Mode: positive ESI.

{"id": "F1", "selected_ion_mz": 294.1908, "precursor_charge": "1+", "mass_to_charge": [102.091,202.108,123.117,193.138,145.050,81.070,203.110,217.108,62.061,143.095,187.097,84.081,133.065,58.066,286.690,195.090,267.192,90.977,95.044,159.817,95.086,50.917], "abundance": [999,799,661,530,244,235,234,228,120,114,70,69,66,54,53,53,53,50,49,48,48,40], "annotation": ["","","C9H15+ loss of C4H13NO6","","C6H9O4+ loss of C7H19NO2","C6H9+","","C10H17O5+ loss of C3H11NO","","","","","C9H9O+ loss of C4H19NO5","","","","","","","","C7H11+ loss of C6H17NO6",""]}
ID: Tentative composition C13H28NO6+. This scan alone may not settle the call. RT 2.2 min.

{"id": "F2", "selected_ion_mz": 318.1909, "precursor_charge": "1+", "mass_to_charge": [118.086,124.112,318.193,123.117,178.071,242.139,56.050,78.055,60.045,89.060,81.070,72.081,272.731,288.298,80.948,100.076,311.875,86.985], "abundance": [999,959,720,398,386,336,316,153,130,44,43,42,40,39,39,37,36,35], "annotation": ["C5H12NO2+","C8H14N+ loss of C7H14O6","C15H28NO6+ precursor","C9H15+ loss of C6H13NO6","C6H12NO5+ loss of C9H16O","C12H20NO4+ loss of C3H8O2","C3H6N+","C2H8NO2+","C2H6NO+","C4H9O2+","C6H9+","C4H10N+","","","","","",""]}
ID: Tentative composition C15H28NO6+. RT 2.1 min.

{"id": "F3", "selected_ion_mz": 485.3600, "precursor_charge": "1+", "mass_to_charge": [102.091,485.361,184.170,302.195,123.117,385.270,89.060,448.651,128.107,201.916,66.020], "abundance": [999,576,138,121,78,41,39,37,36,32,27], "annotation": ["C5H12NO+","C26H49N2O6+ precursor","C11H22NO+ (piece *C1CC(C)(C)N(CCO)C(C)(C)C1)","C15H28NO5+ (piece *OC(=O)CCC(=O)OC1CC(C)(C)N(CCO)C(C)(C)C1)","C9H15+","C20H37N2O5+ loss of C6H12O","","","","",""]}
ID: [M+H]+ of C26H48N2O6, probably CC1(C)CC(OC(=O)CCC(=O)OC2CC(C)(C)N(CCO)C(C)(C)C2)CC(C)(C)N1CCO. Likely class: Piperidines. RT 2.1 min.
Chance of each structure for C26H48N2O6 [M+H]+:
- CC1(C)CC(OC(=O)CCC(=O)OC2CC(C)(C)N(CCO)C(C)(C)C2)CC(C)(C)N1CCO, p=0.71
- CCON1C(C)(C)CC(OC(=O)CCC(=O)OC2CC(C)(C)N(OCC)C(C)(C)C2)CC1(C)C, p=0.04
- something else, p=0.25

{"id": "F4", "selected_ion_mz": 275.2329, "precursor_charge": "1+", "mass_to_charge": [123.117,100.076,74.060,81.070,156.138,210.951,212.165,72.081,124.120,84.960,228.961,232.929,58.066,257.170,95.085], "abundance": [999,989,632,530,389,383,382,337,182,147,143,131,120,95,94], "annotation": ["C9H15+ loss of C5H16N2O3","C5H10NO+ loss of C9H21NO2","C3H8NO+","C6H9+ loss of C8H22N2O3","C9H18NO+ loss of C5H13NO2","","C12H22NO2+ loss of C2H9NO","C4H10N+","","","","","C3H8N+","","C7H11+ loss of C7H20N2O3"]}
ID: Tentative composition C14H31N2O3+. This ion alone may not settle the call. RT 2.1 min.

{"id": "F5", "selected_ion_mz": 274.2011, "precursor_charge": "1+", "mass_to_charge": [123.117,100.076,74.060,72.081,81.070,232.928,156.139,250.939,58.066,84.960,204.935,214.918,210.952,95.086,56.050,158.929,176.939,57.070,67.055,124.121,256.133,228.964,83.073,101.024,204.093], "abundance": [999,726,591,349,308,307,238,202,145,103,91,78,73,42,40,39,35,33,32,30,26,24,24,24,22], "annotation": ["C9H15+ loss of C5H13NO4","C5H10NO+ loss of C9H18O3","C3H8NO+","C4H10N+","C6H9+ loss of C8H19NO4","","C9H18NO+ loss of C5H10O3","","C3H8N+","","","","","C7H11+ loss of C7H17NO4","C3H6N+","","","","","","","","","",""]}
ID: C14H28NO4+; most likely C14H27NO4 as [M+H]+. No structure assigned. RT 2.1 min.

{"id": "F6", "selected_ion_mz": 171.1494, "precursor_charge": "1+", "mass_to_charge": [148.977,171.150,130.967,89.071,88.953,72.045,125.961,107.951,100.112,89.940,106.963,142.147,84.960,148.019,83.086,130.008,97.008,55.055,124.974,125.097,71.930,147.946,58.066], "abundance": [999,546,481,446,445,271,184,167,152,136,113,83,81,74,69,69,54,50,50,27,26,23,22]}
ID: Tentative composition C9H19N2O+. Much of the strong signal is not assigned to this ion. RT 2.1 min.

{"id": "F7", "selected_ion_mz": 251.1854, "precursor_charge": "1+", "mass_to_charge": [59.050,117.091,57.034,102.091,123.117,116.107,251.185,193.084,81.070,175.134], "abundance": [999,173,77,76,46,36,35,31,29,26], "annotation": ["C3H7O+ loss of C9H20O4","C6H13O2+ loss of C6H14O3","C3H5O+ loss of C9H22O4","","C9H15+ loss of C3H12O5","","C12H27O5+ precursor","","",""]}
ID: Tentatively Tetrapropylene glycol, CC(O)COC(C)COC(C)COC(C)CO (C12H26O5, [M+H]+). Likely class: Organooxygen compounds. RT 2.1 min.
Chance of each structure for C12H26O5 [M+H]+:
- Tetrapropylene glycol, CC(O)COC(C)COC(C)COC(C)CO, p=0.52
- CC(O)COCC(C)OC(C)COCC(C)O, p=0.07
- 1-[2-[2-(2-hydroxypropoxy)propoxy]propoxy]propan-2-ol, CC(O)COCC(C)OCC(C)OCC(C)O, p=0.06
- 3-[3-[3-(3-hydroxypropoxy)propoxy]propoxy]propan-1-ol, OCCCOCCCOCCCOCCCO, p=0.04
- something else, p=0.31

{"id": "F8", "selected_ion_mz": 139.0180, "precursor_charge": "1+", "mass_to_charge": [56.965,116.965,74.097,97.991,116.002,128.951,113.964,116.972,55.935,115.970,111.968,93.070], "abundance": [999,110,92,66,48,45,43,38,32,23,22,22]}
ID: Reads as inorganic or metal-containing ion. RT 2.2 min.

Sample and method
Source given for the study: environmental samples
MS platform: Q Exactive
Study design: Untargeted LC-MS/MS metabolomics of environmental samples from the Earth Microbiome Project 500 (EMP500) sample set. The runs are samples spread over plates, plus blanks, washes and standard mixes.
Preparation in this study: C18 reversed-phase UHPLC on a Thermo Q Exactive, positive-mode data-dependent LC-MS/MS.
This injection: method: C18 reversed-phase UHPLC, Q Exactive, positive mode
Study: EMP 500 Metabolomics
MassIVE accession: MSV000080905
